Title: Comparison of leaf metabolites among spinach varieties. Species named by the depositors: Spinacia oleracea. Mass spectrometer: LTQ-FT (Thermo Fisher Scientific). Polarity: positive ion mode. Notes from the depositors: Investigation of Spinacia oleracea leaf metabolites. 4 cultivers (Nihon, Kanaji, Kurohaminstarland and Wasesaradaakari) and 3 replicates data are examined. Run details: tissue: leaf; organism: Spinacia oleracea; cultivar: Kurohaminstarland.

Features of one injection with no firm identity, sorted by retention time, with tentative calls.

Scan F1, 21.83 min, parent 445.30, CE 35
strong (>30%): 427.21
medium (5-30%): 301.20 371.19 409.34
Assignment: Tentative composition C27H41O5+. This spectrum alone may not be enough to confirm it.

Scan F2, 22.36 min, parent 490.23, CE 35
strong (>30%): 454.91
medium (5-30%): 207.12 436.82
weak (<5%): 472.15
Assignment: Tentative composition C22H36NO11+. This spectrum alone may not be enough to confirm it.

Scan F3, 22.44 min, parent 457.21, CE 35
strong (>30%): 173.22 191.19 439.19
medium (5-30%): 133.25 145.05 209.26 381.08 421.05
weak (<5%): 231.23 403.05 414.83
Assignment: Tentative composition C22H33O10+. This spectrum alone may not be enough to confirm it.

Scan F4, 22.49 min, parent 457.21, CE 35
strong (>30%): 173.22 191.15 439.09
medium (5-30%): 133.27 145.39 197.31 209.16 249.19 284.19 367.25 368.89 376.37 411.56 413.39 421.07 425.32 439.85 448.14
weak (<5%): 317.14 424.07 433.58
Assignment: Tentative composition C22H33O10+. This spectrum alone may not be enough to confirm it.

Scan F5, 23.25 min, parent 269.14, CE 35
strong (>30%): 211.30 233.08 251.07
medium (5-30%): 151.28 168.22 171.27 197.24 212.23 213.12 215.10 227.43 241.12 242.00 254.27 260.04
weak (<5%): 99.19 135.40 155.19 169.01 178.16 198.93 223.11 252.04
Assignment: Tentative composition C14H21O5+. This spectrum alone may not be enough to confirm it.

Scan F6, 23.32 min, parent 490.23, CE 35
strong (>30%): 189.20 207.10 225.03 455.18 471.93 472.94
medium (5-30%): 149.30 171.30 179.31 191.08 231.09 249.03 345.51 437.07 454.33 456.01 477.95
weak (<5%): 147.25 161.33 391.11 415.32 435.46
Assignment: Tentative composition C22H36NO11+. This spectrum alone may not be enough to confirm it.

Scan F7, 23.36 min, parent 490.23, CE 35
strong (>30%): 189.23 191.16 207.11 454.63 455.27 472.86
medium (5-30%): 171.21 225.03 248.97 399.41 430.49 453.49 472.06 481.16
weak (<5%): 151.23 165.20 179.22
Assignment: Tentative composition C22H36NO11+. This spectrum alone may not be enough to confirm it.

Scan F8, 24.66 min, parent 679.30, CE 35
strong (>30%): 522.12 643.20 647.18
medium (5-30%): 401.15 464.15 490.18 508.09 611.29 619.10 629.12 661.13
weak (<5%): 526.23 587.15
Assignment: Tentative composition C35H43N4O10+. This spectrum alone may not be enough to confirm it.

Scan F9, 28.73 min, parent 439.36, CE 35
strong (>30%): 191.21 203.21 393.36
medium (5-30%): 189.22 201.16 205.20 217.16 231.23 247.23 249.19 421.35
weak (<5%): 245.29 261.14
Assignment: Tentative composition C30H47O2+. This spectrum alone may not be enough to confirm it.

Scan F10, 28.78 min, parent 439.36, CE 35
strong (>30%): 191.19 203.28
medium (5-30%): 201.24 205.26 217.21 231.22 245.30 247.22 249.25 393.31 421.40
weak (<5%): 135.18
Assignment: Tentative composition C30H47O2+. This spectrum alone may not be enough to confirm it.

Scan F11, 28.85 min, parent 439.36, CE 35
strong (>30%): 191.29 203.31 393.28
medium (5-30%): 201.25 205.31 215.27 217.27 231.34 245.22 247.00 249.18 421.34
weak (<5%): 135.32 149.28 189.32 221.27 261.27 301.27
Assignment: Tentative composition C30H47O2+. This spectrum alone may not be enough to confirm it.

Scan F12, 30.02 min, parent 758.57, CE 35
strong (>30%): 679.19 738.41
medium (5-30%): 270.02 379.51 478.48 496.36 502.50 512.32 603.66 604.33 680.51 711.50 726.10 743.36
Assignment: Tentative composition C42H81NO8P+. This spectrum alone may not be enough to confirm it.

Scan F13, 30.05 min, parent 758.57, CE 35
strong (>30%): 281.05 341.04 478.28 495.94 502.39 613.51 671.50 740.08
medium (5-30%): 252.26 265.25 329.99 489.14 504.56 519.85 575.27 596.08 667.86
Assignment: Tentative composition C42H81NO8P+. This spectrum alone may not be enough to confirm it.

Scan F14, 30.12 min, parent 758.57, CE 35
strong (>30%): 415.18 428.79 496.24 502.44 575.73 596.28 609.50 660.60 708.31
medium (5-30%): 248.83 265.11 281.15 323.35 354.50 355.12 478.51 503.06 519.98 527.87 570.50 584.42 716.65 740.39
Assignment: Tentative composition C42H81NO8P+. This spectrum alone may not be enough to confirm it.

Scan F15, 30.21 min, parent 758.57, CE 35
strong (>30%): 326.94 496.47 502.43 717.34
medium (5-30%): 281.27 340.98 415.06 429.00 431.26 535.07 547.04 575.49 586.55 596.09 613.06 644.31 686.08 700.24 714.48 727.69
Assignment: Tentative composition C42H81NO8P+. This spectrum alone may not be enough to confirm it.
